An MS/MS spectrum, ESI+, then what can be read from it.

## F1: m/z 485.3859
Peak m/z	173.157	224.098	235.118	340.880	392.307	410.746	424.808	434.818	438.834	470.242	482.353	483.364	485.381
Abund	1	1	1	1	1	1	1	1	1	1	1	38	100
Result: Best ion formula, uncertain: C26H54NaO6+. This ion alone may not settle the call. Retention 479 s.

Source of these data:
Sample origin: Homo sapiens
MS platform: maXis
Material: facial skin swab
Method: C18 reverse phase, ESI positive, maXis
Extract: ethanol-water 1:1
Clinical group: healthy
Study: Shiseido skin samples
Repository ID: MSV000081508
